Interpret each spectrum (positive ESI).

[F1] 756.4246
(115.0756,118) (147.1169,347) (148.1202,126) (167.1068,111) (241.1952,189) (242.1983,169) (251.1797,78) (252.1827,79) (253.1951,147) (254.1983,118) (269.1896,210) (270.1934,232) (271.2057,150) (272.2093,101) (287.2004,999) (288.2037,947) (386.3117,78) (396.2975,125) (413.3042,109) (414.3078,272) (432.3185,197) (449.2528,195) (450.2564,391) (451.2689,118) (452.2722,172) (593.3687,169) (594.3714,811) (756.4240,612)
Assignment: The ion is C39H63O14+. The selected precursor is its M+1 isotope peak. Retention 5.0 min.

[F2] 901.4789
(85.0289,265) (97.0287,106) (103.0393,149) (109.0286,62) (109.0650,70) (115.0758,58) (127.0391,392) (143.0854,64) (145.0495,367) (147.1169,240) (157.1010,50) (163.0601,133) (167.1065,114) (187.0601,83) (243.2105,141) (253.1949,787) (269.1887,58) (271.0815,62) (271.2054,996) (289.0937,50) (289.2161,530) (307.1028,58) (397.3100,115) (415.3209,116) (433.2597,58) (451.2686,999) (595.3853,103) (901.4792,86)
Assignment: [M+H]+ of C45H72O18; a weak lead is CC1CCC2(OC1)OC1CC3C4CC=C5CC(OC6OC(CO)C(OC7OC(CO)C(O)C(OC8OC(CO)C(O)C(O)C8O)C7O)C(O)C6O)CCC5(C)C4CCC3(C)C1C2C or something close to it. Retention 5.0 min.
Peak assignments: 85.0289: C4H5O2+; 97.0287: C5H5O2+; 103.0393: C4H7O3+; 109.0286: C6H5O2+; 109.0650: C7H9O+; 115.0758: C6H11O2+; 143.0854: C11H11+; 145.0495: C6H9O4+; 147.1169: C11H15+; 157.1010: C12H13+; 163.0601: C6H11O5+; 167.1065: C10H15O2+; 187.0601: C8H11O5+; 243.2105: C18H27+; 253.1949: C19H25+; 271.0815: C12H15O7+; 271.2054: C19H27O+; 289.2161: C19H29O2+; 307.1028: C12H19O9+; 397.3100: C27H41O2+; 415.3209: C27H43O3+; 433.2597: C25H37O6+; 451.2686: C25H39O7+; 595.3853: C33H55O9+; 901.4792: C45H73O18+ precursor

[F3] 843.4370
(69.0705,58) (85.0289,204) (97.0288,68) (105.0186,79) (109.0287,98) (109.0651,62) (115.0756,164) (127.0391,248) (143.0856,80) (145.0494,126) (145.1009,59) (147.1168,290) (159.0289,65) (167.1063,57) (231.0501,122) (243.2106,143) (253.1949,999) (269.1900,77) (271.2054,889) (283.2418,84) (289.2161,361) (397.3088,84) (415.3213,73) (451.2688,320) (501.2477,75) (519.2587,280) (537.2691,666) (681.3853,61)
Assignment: C42H67O17+; most likely C42H66O17 as [M+H]+. No structure assigned. Retention 5.0 min.
Peak assignments: 69.0705: C5H9+; 85.0289: C4H5O2+; 97.0288: C5H5O2+; 105.0186: C3H5O4+; 109.0287: C6H5O2+; 109.0651: C7H9O+; 115.0756: C6H11O2+; 143.0856: C11H11+; 145.0494: C6H9O4+; 145.1009: C11H13+; 147.1168: C11H15+; 159.0289: C6H7O5+; 167.1063: C10H15O2+; 231.0501: C9H11O7+; 243.2106: C18H27+; 253.1949: C19H25+; 269.1900: C19H25O+; 271.2054: C19H27O+; 283.2418: C21H31+; 289.2161: C19H29O2+; 397.3088: C27H41O2+; 415.3213: C27H43O3+; 451.2688: C25H39O7+; 501.2477: C28H37O8+; 519.2587: C28H39O9+; 537.2691: C28H41O10+; 681.3853: C36H57O12+

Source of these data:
Species: Cordyline fruticosa
Acquired on: Orbitrap Fusion
Material: leaf
Setting: botanical garden, adult live plants
Dataset: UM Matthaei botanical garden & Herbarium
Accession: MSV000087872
